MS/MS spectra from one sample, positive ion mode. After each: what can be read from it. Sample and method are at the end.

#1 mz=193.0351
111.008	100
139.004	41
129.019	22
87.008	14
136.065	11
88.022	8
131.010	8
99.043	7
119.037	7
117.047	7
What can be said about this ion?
Tentatively Citric acid, O=C(O)CC(O)(CC(=O)O)C(=O)O (C6H8O7, [M+H]+). RT = 0.4 min.
Structure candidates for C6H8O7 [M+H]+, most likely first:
  Citric acid, O=C(O)CC(O)(CC(=O)O)C(=O)O: 58%
  other: 42%
Peak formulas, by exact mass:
  87.008 = C3H3O3+ (loss of C3H6O4)
  111.008 = C5H3O3+ (loss of CH6O4)
  129.019 = C5H5O4+ (loss of CH2O2 + H2O)

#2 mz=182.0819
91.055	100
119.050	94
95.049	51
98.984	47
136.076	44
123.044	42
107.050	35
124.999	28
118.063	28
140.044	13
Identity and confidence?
[M+H]+ of C9H11NO3, probably Tyrosine, NC(Cc1ccc(O)cc1)C(=O)O. Class: Carboxylic acids and derivatives. RT = 0.4 min.
Structure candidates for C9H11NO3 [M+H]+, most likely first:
  Tyrosine, NC(Cc1ccc(O)cc1)C(=O)O: 82%
  other: 18%
Peak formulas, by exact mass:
  91.055 = C7H7+ benzyl/tropylium
  95.049 = C6H7O+ (loss of C3H5NO2)
  107.050 = C7H7O+ hydroxybenzyl
  119.050 = C8H7O+ (loss of CH5NO2)
  123.044 = C7H7O2+ (loss of C2H5NO)
  136.076 = C8H10NO+ tyrosine immonium

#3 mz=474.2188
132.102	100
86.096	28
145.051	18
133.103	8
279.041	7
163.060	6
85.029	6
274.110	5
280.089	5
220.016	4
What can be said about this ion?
Best ion formula, uncertain: C18H36NO13+. Another ion of the same compound would help confirm this. RT = 0.4 min.
Peak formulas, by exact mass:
  85.029 = C4H5O2+
  86.096 = C5H12N+
  132.102 = C6H14NO2+
  145.051 = C6H9O4+
  163.060 = C6H11O5+

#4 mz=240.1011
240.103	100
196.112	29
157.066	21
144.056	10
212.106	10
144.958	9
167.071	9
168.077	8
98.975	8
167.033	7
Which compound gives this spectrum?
The ion is C15H14NO2+. This scan alone may not settle the call. RT = 0.6 min

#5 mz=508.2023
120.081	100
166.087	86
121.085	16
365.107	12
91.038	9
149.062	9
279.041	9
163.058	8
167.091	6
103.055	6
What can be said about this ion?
Low-mass fragments fit 103.055 C8H7+, 91.038 C3H7O3+. Formula candidates: C25H34NO8S+ 0.10. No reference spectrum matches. RT = 0.6 min

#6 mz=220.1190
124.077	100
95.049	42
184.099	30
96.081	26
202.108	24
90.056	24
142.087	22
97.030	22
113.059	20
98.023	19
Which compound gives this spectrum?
Tentatively pantothenic acid, CC(C)(CO)C(O)C(=O)NCCC(=O)O (C9H17NO5, [M+H]+). RT = 0.7 min.
Structure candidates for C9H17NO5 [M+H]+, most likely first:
  pantothenic acid, CC(C)(CO)C(O)C(=O)NCCC(=O)O: 58%
  other: 42%
Peak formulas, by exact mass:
  90.056 = C3H8NO2+ (loss of C6H10O3)
  95.049 = C6H7O+ (loss of C3H11NO4)
  96.081 = C6H10N+ (loss of C3H8O5)
  97.030 = C5H5O2+ (loss of C4H13NO3)
  98.023 = C4H4NO2+ (loss of C5H14O3)
  113.059 = C6H9O2+ (loss of C3H9NO3)
  124.077 = C7H10NO+ (loss of C2H8O4)
  142.087 = C7H12NO2+ (loss of C2H6O3)
  202.108 = C9H16NO4+ (loss of H2O)

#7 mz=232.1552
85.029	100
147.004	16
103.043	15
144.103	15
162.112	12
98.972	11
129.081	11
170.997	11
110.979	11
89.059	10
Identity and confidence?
Best ion formula, uncertain: C11H22NO4+. RT = 0.8 min.
Peak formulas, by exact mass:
  85.029 = C4H5O2+ (loss of C7H17NO2)
  89.059 = C4H9O2+ (loss of C7H13NO2)
  144.103 = C7H14NO2+ (loss of C4H8O2)
  162.112 = C7H16NO3+ (loss of C4H6O)

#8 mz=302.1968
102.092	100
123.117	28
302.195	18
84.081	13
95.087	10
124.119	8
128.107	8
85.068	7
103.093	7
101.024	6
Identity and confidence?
Tentatively CC1(C)CC(OC(=O)CCC(=O)O)CC(C)(C)N1CCO (C15H27NO5, [M+H]+). RT = 0.9 min.
Structure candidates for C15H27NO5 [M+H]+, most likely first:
  CC1(C)CC(OC(=O)CCC(=O)O)CC(C)(C)N1CCO: 62%
  CC1(C)CC(O)CC(C)(C)N1CCOC(=O)CCC(=O)O: 5%
  CCON1C(C)(C)CC(OC(=O)CCC(=O)O)CC1(C)C: 4%
  CC(O)N1C(C)(C)CC(OC(=O)CCC(=O)O)CC1(C)C: 3%
  other: 26%
Peak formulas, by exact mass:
  84.081 = C5H10N+
  95.087 = C7H11+
  101.024 = C4H5O3+
  102.092 = C5H12NO+
  123.117 = C9H15+ (loss of C6H13NO5)
  128.107 = C7H14NO+ (loss of C8H14O4)
  302.195 = C15H28NO5+ precursor

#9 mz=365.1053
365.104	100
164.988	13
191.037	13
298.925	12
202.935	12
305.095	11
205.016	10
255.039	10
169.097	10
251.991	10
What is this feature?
Best ion formula, uncertain: C12H22NaO11+. This scan alone may not settle the call. RT = 1.5 min

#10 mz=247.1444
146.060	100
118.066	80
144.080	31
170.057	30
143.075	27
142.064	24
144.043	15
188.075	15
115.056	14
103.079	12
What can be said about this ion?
Best ion formula, uncertain: C14H19N2O2+. This scan alone may not settle the call. RT = 1.7 min.
Peak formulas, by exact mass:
  115.056 = C9H7+ (loss of C5H12N2O2)
  118.066 = C8H8N+ (loss of C6H11NO2)
  144.080 = C10H10N+ (loss of C4H9NO2)
  146.060 = C9H8NO+ (loss of C5H11NO)

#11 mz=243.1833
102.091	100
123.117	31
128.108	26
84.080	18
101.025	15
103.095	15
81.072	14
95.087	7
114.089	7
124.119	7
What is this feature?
Low-mass fragments fit 95.087 C7H11+, 84.080 C5H10N+. No confident formula. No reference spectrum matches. RT = 2.1 min

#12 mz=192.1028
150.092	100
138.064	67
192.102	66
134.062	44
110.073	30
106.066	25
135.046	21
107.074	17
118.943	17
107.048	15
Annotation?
The ion is C11H14NO2+. RT = 2.5 min

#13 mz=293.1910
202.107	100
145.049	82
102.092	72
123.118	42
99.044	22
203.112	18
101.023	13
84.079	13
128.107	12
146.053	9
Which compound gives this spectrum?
Low-mass fragments fit 123.118 C9H15+, 84.079 C5H10N+. No confident formula. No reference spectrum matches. RT = 2.8 min

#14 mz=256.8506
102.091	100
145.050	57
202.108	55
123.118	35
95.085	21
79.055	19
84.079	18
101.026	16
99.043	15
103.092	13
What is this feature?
No confident formula. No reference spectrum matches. RT = 2.8 min

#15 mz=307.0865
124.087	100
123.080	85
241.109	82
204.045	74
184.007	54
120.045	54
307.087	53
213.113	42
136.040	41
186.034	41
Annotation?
[M+H]+ of C13H14N4O3S, probably Cc1cc(C)nc(NS(=O)(=O)c2ccc(NC=O)cc2)n1. Class: Benzene and substituted derivatives. RT = 2.9 min.
Structure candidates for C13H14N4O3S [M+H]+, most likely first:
  Cc1cc(C)nc(NS(=O)(=O)c2ccc(NC=O)cc2)n1: 71%
  other: 29%
Peak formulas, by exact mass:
  120.045 = C7H6NO+ (loss of C6H9N3O2S)
  123.080 = C8H11O+ (loss of C5H4N4O2S)
  124.087 = C6H10N3+ (loss of C7H5NO3S)
  136.040 = C7H6NO2+ (loss of C6H9N3OS)
  184.007 = C7H6NO3S+ (loss of C6H9N3)
  186.034 = C6H8N3O2S+ (loss of C7H7NO)
  204.045 = C6H10N3O3S+ (loss of C7H5N)
  213.113 = C12H13N4+ (loss of CH2O3S)
  241.109 = C13H13N4O+ (loss of H2O2S)
  307.087 = C13H15N4O3S+ precursor

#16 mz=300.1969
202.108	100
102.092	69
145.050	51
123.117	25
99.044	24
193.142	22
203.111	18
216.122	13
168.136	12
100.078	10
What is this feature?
Reads as magnesium adduct ion (MgC12H31NO4Na+). RT = 3.0 min

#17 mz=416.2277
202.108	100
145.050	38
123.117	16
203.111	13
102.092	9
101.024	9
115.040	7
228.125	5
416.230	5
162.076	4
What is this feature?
C20H34NO8+; most likely C20H33NO8 as [M+H]+. No structure assigned. RT = 3.1 min.
Structure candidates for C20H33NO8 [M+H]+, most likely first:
  COC(=O)CCC(=O)OC1CC(C)(C)N(CCOC(=O)CCC(=O)O)C(C)(C)C1 (in silico): 18%
  other: 82%
Peak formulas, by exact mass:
  101.024 = C4H5O3+
  102.092 = C5H12NO+
  115.040 = C5H7O3+
  123.117 = C9H15+
  145.050 = C6H9O4+
  162.076 = C6H12NO4+
  202.108 = C9H16NO4+
  228.125 = C11H18NO4+ (loss of C9H16O4)
  416.230 = C20H34NO8+ precursor

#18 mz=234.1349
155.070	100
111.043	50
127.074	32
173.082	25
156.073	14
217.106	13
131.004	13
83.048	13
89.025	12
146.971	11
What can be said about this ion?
Best ion formula, uncertain: C10H20NO5+. RT = 3.2 min.
Peak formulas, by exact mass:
  83.048 = C5H7O+ (loss of C5H13NO4)
  89.025 = C3H5O3+ (loss of C7H15NO2)
  111.043 = C6H7O2+ (loss of C4H13NO3)
  127.074 = C7H11O2+ (loss of C3H9NO3)
  155.070 = C8H11O3+ (loss of C2H9NO2)
  173.082 = C8H13O4+ (loss of C2H7NO)
  217.106 = C10H17O5+ (loss of NH3)

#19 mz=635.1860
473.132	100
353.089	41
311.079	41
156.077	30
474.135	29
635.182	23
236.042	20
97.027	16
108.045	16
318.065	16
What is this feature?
Tentatively COc1cc(NS(=O)(=O)c2ccc(NC3OC(CO)C(OC4OC(CO)C(O)C(O)C4O)C(O)C3O)cc2)nc(OC)n1 or a related isomer (C24H34N4O14S, [M+H]+). This scan alone may not settle the call. RT = 3.3 min.
Structure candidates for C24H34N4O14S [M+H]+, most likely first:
  COc1cc(NS(=O)(=O)c2ccc(NC3OC(CO)C(OC4OC(CO)C(O)C(O)C4O)C(O)C3O)cc2)nc(OC)n1: 69%
  other: 31%
Peak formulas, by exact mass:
  108.045 = C6H6NO+
  156.077 = C6H10N3O2+
  236.042 = C7H10NO8+
  635.182 = C24H35N4O14S+ precursor

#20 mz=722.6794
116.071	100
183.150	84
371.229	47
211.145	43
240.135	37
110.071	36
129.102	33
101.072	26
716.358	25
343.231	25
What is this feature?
Low-mass fragments fit 116.071 C5H10NO2+, 101.072 C4H9N2O+. No confident formula. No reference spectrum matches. RT = 3.4 min

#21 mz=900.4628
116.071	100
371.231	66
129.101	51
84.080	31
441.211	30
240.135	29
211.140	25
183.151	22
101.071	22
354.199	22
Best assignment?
Low-mass fragments fit 116.071 C5H10NO2+, 101.071 C4H9N2O+, 84.080 C5H10N+. No confident formula. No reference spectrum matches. RT = 3.4 min

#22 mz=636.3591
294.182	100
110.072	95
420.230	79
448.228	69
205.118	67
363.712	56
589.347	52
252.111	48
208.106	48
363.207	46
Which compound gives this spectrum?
No confident formula. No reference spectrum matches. RT = 3.4 min

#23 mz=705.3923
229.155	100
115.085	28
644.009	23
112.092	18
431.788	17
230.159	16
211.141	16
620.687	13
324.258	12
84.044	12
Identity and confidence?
Low-mass fragments fit 115.085 C5H11N2O+. No confident formula. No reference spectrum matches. RT = 3.5 min

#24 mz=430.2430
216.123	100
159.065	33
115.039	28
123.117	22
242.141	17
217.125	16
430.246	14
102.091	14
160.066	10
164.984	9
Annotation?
[M+H]+ of C21H35NO8, probably COC(=O)CCC(=O)OCCN1C(C)(C)CC(OC(=O)CCC(=O)OC)CC1(C)C. RT = 3.5 min.
Structure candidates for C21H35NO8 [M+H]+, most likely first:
  COC(=O)CCC(=O)OCCN1C(C)(C)CC(OC(=O)CCC(=O)OC)CC1(C)C: 75%
  other: 25%
Peak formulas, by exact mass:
  102.091 = C5H12NO+
  115.039 = C5H7O3+
  123.117 = C9H15+
  159.065 = C7H11O4+
  216.123 = C10H18NO4+
  242.141 = C12H20NO4+ (loss of C9H16O4)
  430.246 = C21H36NO8+ precursor

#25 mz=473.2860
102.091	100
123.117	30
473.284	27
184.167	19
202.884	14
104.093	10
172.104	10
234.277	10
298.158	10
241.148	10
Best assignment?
No confident formula. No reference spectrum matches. RT = 3.9 min

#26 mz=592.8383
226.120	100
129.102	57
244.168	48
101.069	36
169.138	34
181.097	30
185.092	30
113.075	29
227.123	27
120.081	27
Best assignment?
No confident formula. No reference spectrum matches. RT = 4.0 min

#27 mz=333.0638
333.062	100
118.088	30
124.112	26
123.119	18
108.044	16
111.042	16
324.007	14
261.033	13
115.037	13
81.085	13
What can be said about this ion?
The ion is C12H14N4NaO4S+. Another ion of the same compound would help confirm this. RT = 4.1 min

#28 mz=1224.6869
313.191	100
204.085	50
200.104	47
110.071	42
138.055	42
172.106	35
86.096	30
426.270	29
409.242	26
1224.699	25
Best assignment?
Low-mass fragments fit 86.096 C5H12N+. No confident formula. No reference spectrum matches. RT = 4.3 min

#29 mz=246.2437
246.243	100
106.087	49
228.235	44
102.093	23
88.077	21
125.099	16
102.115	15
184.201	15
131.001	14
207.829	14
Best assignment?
Best ion formula, uncertain: C14H32NO2+. RT = 4.6 min

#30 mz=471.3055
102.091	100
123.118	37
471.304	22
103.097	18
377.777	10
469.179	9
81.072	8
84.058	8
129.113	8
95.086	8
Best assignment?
C24H43N2O7+; most likely C24H42N2O7 as [M+H]+. No structure assigned. This scan alone may not settle the call. RT = 4.8 min.
Peak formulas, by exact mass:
  95.086 = C7H11+
  102.091 = C5H12NO+
  123.118 = C9H15+
  471.304 = C24H43N2O7+ precursor

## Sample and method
Organism or sample type: Homo sapiens
Instrument: maXis
Method: RPLC positive mode, maXis impact HD
Material: breast milk
Title: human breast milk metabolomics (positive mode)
Tags: breast milk, prenatal, drugs
